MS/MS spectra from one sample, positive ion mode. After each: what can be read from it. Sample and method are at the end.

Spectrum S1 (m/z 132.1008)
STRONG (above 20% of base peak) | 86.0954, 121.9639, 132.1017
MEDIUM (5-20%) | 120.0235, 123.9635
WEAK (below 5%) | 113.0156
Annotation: Mass differences fit CH2O2 to 86.0954. Small ions: 86.0954 C5H12N+. Often a marker: 86.0954 (leucine or isoleucine immonium); isomers are possible. No formula scored well. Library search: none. Eluted at 12.7 min.

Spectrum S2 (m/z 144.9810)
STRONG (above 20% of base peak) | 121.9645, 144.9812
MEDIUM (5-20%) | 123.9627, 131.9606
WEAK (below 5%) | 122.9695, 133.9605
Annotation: Reads as inorganic or metal-containing ion. Eluted at 12.3 min.

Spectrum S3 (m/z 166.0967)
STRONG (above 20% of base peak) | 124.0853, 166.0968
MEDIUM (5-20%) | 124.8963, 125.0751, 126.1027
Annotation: Tentative composition C8H12N3O+. This scan alone may not settle the call. Eluted at 12.2 min.

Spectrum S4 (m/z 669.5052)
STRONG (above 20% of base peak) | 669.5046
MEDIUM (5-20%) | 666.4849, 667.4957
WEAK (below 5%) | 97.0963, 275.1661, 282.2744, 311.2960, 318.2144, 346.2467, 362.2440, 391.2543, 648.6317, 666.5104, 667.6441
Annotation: Tentative composition C40H70NaO6+. Another ion of the same compound would help confirm this. Eluted at 12.7 min.

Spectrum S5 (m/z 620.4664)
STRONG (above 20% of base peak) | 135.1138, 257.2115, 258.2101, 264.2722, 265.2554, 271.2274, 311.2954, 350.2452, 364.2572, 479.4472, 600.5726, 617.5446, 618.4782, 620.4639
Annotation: A weak lead: PE O-28:1, C33H66NO7P, [M+H]+. Eluted at 12.4 min.

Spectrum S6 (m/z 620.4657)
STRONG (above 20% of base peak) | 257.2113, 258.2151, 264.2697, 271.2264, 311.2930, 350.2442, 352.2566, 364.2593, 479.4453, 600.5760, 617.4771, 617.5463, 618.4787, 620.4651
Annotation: Tentative composition C33H67NO7P+. Eluted at 12.4 min.

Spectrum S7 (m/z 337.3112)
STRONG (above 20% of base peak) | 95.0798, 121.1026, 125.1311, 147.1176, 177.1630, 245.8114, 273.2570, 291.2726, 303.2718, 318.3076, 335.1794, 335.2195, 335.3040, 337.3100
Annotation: Tentative composition C22H41O2+. This scan alone may not settle the call. Some main peaks are unassigned, so the spectrum may be mixed. Eluted at 12.5 min.

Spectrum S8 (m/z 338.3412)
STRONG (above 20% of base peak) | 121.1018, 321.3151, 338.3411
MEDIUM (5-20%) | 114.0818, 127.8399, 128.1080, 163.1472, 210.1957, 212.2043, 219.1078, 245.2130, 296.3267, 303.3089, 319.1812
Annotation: Tentative composition C22H44NO+. Eluted at 12.2 min.

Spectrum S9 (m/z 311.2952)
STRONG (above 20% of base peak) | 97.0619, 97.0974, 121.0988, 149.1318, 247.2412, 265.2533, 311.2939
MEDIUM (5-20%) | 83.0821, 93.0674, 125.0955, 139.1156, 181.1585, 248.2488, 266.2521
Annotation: Likely formula C20H38O2 ([M+H]+, ion C20H39O2+). Eluted at 12.3 min.

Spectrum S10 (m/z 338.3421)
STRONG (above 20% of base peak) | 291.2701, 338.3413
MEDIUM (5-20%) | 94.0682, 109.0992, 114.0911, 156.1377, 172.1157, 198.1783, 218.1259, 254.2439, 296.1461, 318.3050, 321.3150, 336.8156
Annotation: Tentative composition C22H44NO+. Eluted at 12.4 min.

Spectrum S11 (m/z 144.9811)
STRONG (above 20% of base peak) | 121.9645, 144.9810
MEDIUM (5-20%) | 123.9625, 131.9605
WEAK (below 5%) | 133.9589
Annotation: Reads as inorganic or metal-containing ion. Eluted at 12.4 min.

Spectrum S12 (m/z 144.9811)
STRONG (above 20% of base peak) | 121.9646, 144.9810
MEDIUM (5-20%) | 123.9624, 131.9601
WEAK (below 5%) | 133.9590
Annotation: Reads as inorganic or metal-containing ion. Eluted at 12.5 min.

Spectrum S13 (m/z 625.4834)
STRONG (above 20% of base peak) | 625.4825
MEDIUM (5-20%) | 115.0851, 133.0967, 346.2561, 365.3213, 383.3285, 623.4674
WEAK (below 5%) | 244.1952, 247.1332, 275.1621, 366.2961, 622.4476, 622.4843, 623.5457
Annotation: Tentative composition C40H65O5+. This scan alone may not settle the call. Eluted at 12.7 min.

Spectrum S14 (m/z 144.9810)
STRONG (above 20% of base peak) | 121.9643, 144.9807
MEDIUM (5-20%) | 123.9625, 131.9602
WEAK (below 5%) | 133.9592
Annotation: Reads as inorganic or metal-containing ion. Eluted at 12.3 min.

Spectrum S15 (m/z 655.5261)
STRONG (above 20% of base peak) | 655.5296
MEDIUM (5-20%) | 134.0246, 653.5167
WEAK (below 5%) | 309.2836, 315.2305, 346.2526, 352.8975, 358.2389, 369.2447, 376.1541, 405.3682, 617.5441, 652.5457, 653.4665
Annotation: No formula scored well. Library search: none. Eluted at 12.7 min.

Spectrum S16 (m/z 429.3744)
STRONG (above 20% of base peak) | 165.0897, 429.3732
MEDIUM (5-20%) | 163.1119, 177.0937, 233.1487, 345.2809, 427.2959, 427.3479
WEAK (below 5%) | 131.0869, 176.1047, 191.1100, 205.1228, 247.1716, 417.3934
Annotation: Ion formula C29H49O2+; adduct and structure open. This scan alone may not settle the call. Eluted at 12.8 min.

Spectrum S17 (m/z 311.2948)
STRONG (above 20% of base peak) | 83.0834, 97.1000 [C7H13+], 247.2432, 265.2521 [C18H33O+], 311.2949 [precursor]
MEDIUM (5-20%) | 85.0983, 97.0623, 121.1011 [C9H13+], 125.1295, 135.1157 [C10H15+], 137.1309, 149.1315 [C11H17+], 177.1635, 266.2558
Annotation: Likely formula C20H38O2 ([M+H]+, ion C20H39O2+). This scan alone may not settle the call. Eluted at 12.3 min.

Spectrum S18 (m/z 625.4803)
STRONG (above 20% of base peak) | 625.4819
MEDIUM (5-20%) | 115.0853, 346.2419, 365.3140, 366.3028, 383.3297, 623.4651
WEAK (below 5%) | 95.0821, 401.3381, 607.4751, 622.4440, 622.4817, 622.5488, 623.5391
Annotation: Tentative composition C40H65O5+. This scan alone may not settle the call. Eluted at 12.7 min.

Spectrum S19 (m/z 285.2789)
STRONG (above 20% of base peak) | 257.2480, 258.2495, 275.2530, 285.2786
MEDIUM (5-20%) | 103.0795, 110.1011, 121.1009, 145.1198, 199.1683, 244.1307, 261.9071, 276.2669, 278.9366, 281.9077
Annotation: Ion formula C18H37O2+; adduct and structure open. Eluted at 12.2 min.

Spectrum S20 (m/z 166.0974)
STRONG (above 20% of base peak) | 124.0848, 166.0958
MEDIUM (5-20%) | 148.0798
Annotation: Ion formula C8H12N3O+; adduct and structure open. This scan alone may not settle the call. Eluted at 12.5 min.

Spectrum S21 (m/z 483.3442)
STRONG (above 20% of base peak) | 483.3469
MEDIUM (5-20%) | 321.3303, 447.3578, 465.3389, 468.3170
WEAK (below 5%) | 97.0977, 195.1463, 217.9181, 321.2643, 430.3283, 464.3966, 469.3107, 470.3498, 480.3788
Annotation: Tentative composition C31H47O4+. This scan alone may not settle the call. Eluted at 12.2 min.

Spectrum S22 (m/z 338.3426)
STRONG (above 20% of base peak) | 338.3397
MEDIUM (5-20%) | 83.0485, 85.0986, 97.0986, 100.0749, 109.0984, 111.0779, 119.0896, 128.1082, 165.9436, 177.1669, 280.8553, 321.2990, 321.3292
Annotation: Tentative composition C22H44NO+. This scan alone may not settle the call. Eluted at 12.3 min.

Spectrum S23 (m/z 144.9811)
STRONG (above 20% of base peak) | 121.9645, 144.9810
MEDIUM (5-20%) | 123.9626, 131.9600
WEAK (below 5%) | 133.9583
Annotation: Reads as inorganic or metal-containing ion. Eluted at 12.4 min.

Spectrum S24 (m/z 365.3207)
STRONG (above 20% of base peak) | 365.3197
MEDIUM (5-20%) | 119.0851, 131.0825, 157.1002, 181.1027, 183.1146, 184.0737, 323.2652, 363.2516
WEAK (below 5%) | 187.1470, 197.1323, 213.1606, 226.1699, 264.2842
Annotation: Small ions: 157.1002 C12H13+, 119.0851 C9H11+. No formula scored well. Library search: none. Eluted at 12.4 min.

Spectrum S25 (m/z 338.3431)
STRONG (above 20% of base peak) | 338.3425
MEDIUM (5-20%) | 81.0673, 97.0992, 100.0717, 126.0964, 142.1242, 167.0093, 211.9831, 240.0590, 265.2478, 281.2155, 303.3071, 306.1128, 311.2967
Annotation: Tentative composition C22H44NO+. This scan alone may not settle the call. Eluted at 12.2 min.

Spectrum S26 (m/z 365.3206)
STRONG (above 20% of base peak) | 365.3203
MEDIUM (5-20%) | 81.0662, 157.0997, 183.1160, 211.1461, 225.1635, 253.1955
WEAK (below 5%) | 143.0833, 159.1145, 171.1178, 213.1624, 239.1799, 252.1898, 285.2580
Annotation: Tentative composition C27H41+. Eluted at 12.4 min.

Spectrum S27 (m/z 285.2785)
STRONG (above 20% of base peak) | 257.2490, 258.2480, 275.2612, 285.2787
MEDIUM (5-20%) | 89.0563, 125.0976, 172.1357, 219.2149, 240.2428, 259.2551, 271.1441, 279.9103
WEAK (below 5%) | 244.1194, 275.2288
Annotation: Tentative composition C18H37O2+. Eluted at 12.2 min.

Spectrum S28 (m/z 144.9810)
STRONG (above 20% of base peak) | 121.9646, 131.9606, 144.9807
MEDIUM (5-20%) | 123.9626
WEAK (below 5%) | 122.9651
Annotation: Reads as inorganic or metal-containing ion. Eluted at 12.3 min.

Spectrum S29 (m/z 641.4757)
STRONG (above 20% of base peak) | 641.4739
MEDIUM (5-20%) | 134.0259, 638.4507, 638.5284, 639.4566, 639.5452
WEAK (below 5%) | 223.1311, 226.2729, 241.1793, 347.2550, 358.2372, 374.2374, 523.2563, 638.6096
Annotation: Tentative composition C40H65O6+. This scan alone may not settle the call. Eluted at 12.1 min.

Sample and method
Source: Mus musculus
Instrument: maXis
Preparation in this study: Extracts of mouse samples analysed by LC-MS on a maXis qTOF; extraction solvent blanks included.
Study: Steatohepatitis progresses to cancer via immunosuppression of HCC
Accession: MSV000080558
